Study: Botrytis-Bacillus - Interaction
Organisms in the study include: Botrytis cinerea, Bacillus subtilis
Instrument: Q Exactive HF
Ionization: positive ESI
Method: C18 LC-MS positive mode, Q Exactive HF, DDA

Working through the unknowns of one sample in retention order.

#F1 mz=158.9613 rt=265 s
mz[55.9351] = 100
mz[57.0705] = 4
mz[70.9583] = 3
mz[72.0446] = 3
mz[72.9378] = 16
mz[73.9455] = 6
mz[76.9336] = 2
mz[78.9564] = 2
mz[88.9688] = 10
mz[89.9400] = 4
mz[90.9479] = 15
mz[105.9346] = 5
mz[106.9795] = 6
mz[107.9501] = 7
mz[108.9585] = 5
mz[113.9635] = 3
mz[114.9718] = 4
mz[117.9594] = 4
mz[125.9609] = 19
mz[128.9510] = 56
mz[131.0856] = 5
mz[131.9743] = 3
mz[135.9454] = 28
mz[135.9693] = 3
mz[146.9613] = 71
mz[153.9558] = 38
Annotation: Reads as inorganic or metal-containing ion.

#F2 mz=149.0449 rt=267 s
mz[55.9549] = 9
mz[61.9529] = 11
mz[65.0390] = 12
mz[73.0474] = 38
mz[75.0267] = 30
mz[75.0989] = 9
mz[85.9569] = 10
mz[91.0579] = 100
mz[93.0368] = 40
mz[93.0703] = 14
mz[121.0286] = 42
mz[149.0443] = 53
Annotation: Formula: undetermined. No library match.

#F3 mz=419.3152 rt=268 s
mz[57.0705] = 60 [C4H9+]
mz[71.0861] = 100 [C5H11+]
mz[85.1016] = 41 [C6H13+]
mz[124.0742] = 6
mz[149.0233] = 95 [C8H5O3+]
mz[162.8755] = 5
mz[192.0948] = 6
mz[222.0085] = 18
mz[337.9423] = 6
Annotation: Likely formula C26H42O4 ([M+H]+, ion C26H43O4+). Likely class: Benzene and substituted derivatives.
Chance of each structure for C26H42O4 [M+H]+: Diisononyl phthalate, CC(C)CCCCCCOC(=O)c1ccccc1C(=O)OCCCCCCC(C)C: 30%; Bis(3,5,5-trimethylhexyl) phthalate, CC(CCOC(=O)c1ccccc1C(=O)OCCC(C)CC(C)(C)C)CC(C)(C)C: 5%; bis(2,4-dimethylheptyl) benzene-1,2-dicarboxylate, CCCC(C)CC(C)COC(=O)c1ccccc1C(=O)OCC(C)CC(C)CCC: 3%; something else: 62%

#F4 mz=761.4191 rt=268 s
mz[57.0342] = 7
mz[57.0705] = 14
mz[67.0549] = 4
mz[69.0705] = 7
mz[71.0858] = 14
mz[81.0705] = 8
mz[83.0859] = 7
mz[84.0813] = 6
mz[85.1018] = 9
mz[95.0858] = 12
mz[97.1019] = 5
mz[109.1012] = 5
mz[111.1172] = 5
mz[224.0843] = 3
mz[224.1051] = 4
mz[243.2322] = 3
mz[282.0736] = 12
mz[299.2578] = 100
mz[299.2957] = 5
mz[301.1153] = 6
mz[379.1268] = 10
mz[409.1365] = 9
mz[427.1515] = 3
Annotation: By mass alone: 109.1012 C8H13+, 97.1019 C7H13+, 95.0858 C7H11+, 85.1018 C6H13+, 84.0813 C5H10N+, 83.0859 C6H11+, 81.0705 C6H9+, 71.0858 C5H11+, 69.0705 C5H9+, 57.0705 C4H9+, 57.0342 C3H5O+. Formula: undetermined. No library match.

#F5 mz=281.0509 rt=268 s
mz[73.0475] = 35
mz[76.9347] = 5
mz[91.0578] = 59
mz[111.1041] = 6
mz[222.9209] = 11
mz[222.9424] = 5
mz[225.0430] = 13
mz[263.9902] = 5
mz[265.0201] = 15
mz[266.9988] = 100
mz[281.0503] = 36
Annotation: Reads as siloxane background ion.

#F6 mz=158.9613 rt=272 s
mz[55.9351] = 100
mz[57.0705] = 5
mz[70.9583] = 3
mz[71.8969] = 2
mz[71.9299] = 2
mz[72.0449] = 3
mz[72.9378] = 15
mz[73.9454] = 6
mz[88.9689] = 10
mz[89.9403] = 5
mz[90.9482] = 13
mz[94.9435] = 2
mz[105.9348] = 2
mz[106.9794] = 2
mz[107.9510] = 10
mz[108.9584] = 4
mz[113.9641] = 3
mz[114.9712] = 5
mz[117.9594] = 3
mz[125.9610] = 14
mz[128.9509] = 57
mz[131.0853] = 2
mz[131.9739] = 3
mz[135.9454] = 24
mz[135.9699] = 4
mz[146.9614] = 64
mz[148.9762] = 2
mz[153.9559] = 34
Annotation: Reads as inorganic or metal-containing ion.

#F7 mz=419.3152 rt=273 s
mz[57.0706] = 51 [C4H9+]
mz[71.0862] = 100 [C5H11+]
mz[74.9672] = 5
mz[85.1016] = 52 [C6H13+]
mz[149.0234] = 84 [C8H5O3+]
mz[222.0046] = 14
mz[222.0306] = 9
mz[298.0622] = 5
mz[346.7349] = 5
Annotation: Likely formula C26H42O4 ([M+H]+, ion C26H43O4+). Likely class: Benzene and substituted derivatives.
Chance of each structure for C26H42O4 [M+H]+: Diisononyl phthalate, CC(C)CCCCCCOC(=O)c1ccccc1C(=O)OCCCCCCC(C)C: 30%; Bis(3,5,5-trimethylhexyl) phthalate, CC(CCOC(=O)c1ccccc1C(=O)OCCC(C)CC(C)(C)C)CC(C)(C)C: 5%; bis(2,4-dimethylheptyl) benzene-1,2-dicarboxylate, CCCC(C)CC(C)COC(=O)c1ccccc1C(=O)OCC(C)CC(C)CCC: 3%; something else: 62%

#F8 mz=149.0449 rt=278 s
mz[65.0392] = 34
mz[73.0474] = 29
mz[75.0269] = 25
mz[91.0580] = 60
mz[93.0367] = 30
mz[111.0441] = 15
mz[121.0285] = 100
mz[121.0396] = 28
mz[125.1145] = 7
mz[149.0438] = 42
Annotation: By mass alone: 111.0441 C6H7O2+. Formula: undetermined. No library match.
